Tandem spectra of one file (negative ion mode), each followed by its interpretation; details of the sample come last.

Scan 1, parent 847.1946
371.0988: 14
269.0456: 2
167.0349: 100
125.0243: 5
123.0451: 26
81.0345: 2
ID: Best ion formula, uncertain: C38H39O22-. Collision energy 27.5.

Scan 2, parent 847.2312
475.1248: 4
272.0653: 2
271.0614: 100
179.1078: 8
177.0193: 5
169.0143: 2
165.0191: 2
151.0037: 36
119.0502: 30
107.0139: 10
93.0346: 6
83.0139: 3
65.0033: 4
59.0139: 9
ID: Low-mass fragments fit 93.0346 C6H5O-, 59.0139 C2H3O2-. Collision energy 27.5.

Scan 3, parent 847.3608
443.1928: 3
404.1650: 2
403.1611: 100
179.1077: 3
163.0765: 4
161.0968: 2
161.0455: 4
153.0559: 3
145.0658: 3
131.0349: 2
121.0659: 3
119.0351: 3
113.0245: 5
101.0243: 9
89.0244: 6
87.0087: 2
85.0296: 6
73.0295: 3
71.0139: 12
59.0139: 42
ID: Best ion formula, uncertain: C39H59O20-. Collision energy 27.5.

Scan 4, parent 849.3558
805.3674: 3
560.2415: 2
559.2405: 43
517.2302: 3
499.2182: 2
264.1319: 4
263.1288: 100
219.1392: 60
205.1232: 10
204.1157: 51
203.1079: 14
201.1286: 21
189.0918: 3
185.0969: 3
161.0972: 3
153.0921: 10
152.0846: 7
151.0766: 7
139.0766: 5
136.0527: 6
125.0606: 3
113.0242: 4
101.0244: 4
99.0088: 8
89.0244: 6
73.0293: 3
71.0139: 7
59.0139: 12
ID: Best ion formula, uncertain: C42H57O18-. Collision energy 27.5.

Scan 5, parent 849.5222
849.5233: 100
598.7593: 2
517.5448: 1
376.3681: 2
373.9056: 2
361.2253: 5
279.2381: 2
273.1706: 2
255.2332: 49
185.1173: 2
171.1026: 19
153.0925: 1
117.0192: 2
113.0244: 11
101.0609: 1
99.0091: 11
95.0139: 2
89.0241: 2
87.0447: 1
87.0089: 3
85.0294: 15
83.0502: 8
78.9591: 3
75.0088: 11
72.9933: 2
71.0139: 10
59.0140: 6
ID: Low-mass fragments fit 171.1026 C9H15O3-, 113.0244 C5H5O3-, 99.0091 C4H3O3-, 85.0294 C4H5O2-, 83.0502 C5H7O-, 75.0088 C2H3O3-, 71.0139 C3H3O2-, 59.0140 C2H3O2-. Collision energy 27.5.

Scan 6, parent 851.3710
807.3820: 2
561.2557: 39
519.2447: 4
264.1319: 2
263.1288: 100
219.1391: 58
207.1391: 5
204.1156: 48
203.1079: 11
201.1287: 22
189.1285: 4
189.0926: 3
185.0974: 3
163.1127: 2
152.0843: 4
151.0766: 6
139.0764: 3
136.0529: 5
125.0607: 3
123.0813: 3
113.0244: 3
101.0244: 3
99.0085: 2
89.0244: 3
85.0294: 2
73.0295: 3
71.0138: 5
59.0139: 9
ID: Best ion formula, uncertain: C42H59O18-. Collision energy 27.5.

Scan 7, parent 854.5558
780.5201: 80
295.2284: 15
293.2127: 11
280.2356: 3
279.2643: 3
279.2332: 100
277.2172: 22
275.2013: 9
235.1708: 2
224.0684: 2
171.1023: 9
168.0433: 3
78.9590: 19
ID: Probably PC 36:5;O, C44H78NO9P, as [M+CH3COO]-. Collision energy 27.5.

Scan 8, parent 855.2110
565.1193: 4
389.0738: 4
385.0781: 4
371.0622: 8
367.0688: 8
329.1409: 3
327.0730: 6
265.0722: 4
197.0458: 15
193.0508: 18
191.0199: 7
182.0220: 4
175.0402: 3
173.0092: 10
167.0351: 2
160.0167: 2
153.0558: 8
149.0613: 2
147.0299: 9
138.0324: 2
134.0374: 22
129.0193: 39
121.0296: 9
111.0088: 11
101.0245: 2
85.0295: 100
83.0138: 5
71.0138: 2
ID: Low-mass fragments fit 173.0092 C6H5O6-, 153.0558 C8H9O3-, 147.0299 C5H7O5-, 129.0193 C5H5O4-, 111.0088 C5H3O3-, 85.0295 C4H5O2-, 83.0138 C4H3O2-. Collision energy 27.5.

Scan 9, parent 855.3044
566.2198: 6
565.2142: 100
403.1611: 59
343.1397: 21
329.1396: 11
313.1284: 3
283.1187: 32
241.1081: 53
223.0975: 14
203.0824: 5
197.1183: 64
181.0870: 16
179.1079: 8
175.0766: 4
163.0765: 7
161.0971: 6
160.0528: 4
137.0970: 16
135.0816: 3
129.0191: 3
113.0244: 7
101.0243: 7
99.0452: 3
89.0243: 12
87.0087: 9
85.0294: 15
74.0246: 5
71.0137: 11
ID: Low-mass fragments fit 137.0970 C9H13O-, 113.0244 C5H5O3-, 101.0243 C4H5O3-, 89.0243 C3H5O3-, 87.0087 C3H3O3-, 85.0294 C4H5O2-, 74.0246 C2H4NO2-, 71.0137 C3H3O2-. Collision energy 27.5.

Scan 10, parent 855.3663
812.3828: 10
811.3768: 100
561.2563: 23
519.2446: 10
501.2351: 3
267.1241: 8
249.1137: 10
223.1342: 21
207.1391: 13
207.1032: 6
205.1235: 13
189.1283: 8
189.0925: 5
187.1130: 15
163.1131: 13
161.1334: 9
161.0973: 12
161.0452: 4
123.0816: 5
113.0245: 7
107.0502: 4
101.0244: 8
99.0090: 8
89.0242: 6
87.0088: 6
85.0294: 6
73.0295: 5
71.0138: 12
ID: Losses from the precursor: CO2 to 811.3768. Low-mass fragments fit 163.1131 C11H15O-, 161.1334 C12H17-, 113.0245 C5H5O3-, 101.0244 C4H5O3-, 99.0090 C4H3O3-, 89.0242 C3H5O3-, 85.0294 C4H5O2-, 71.0138 C3H3O2-. Collision energy 27.5.

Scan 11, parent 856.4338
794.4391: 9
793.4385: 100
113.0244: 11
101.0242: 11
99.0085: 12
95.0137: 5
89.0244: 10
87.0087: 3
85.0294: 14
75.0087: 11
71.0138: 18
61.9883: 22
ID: Low-mass fragments fit 113.0244 C5H5O3-, 101.0242 C4H5O3-, 99.0085 C4H3O3-, 89.0244 C3H5O3-, 85.0294 C4H5O2-, 75.0087 C2H3O3-, 71.0138 C3H3O2-. Collision energy 27.5.

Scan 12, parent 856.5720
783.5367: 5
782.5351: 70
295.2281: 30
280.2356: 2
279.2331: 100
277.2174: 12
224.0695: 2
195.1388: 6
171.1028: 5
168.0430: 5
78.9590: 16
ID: Probably PC 36:4;O, C44H80NO9P, as [M+CH3COO]-. Collision energy 27.5.

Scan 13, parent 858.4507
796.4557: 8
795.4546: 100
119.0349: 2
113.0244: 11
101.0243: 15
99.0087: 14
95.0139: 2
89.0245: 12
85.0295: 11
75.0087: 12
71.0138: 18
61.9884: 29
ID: Low-mass fragments fit 113.0244 C5H5O3-, 101.0243 C4H5O3-, 99.0087 C4H3O3-, 89.0245 C3H5O3-, 85.0295 C4H5O2-, 75.0087 C2H3O3-, 71.0138 C3H3O2-. Collision energy 27.5.

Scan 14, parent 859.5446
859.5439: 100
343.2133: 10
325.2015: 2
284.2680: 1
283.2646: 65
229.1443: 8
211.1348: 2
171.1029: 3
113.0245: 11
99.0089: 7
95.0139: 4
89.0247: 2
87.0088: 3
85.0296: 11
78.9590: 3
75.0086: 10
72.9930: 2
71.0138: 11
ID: Low-mass fragments fit 171.1029 C9H15O3-, 113.0245 C5H5O3-, 99.0089 C4H3O3-, 95.0139 C5H3O2-, 87.0088 C3H3O3-, 85.0296 C4H5O2-, 75.0086 C2H3O3-, 71.0138 C3H3O2-. Collision energy 27.5.

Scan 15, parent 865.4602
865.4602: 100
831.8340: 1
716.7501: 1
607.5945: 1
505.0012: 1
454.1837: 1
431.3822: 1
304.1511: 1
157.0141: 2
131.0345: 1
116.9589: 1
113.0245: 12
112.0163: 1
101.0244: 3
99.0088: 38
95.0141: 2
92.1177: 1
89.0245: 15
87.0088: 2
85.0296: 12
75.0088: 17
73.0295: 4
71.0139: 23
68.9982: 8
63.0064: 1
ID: C45H69O16-; most likely C45H70O16 as [M-H]-. No structure assigned. Collision energy 27.5.

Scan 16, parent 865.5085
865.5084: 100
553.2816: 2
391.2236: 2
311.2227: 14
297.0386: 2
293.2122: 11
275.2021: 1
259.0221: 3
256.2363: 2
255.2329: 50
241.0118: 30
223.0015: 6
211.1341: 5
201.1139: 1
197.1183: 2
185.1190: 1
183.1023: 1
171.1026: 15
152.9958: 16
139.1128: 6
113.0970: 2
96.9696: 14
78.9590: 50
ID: Best ion formula, uncertain: C43H78O15P-. Collision energy 27.5.

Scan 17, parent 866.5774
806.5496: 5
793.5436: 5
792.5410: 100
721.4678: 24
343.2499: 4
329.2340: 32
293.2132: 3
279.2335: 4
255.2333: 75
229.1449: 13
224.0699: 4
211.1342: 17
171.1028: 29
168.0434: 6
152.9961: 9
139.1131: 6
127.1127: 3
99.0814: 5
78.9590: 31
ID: A weak lead: PC 34:1;O3, C42H82NO11P, [M+CH3COO]-. Collision energy 27.5.

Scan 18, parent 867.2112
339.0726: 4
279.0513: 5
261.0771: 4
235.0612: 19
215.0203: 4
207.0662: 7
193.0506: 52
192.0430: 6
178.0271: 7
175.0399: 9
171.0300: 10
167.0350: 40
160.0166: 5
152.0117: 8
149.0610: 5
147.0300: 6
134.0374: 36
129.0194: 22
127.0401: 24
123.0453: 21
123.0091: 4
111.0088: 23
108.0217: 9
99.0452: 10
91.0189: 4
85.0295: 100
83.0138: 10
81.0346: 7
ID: Low-mass fragments fit 171.0300 C7H7O5-, 129.0194 C5H5O4-, 127.0401 C6H7O3-, 123.0453 C7H7O2-, 111.0088 C5H3O3-, 99.0452 C5H7O2-, 85.0295 C4H5O2-, 83.0138 C4H3O2-. Collision energy 27.5.

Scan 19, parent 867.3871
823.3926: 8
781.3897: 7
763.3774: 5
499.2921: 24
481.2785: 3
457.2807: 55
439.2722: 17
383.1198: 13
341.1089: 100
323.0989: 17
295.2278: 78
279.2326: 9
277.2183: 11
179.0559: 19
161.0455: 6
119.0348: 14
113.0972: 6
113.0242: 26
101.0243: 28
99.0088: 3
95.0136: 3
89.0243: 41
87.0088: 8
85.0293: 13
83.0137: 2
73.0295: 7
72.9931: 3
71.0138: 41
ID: Best ion formula, uncertain: C39H63O21-. Collision energy 27.5.

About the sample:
Source given for the study: Glycine max
Mass spectrometer: Q Exactive
Data set: Reference metabolome of Glycine max, several tissues, redundant spectra removed
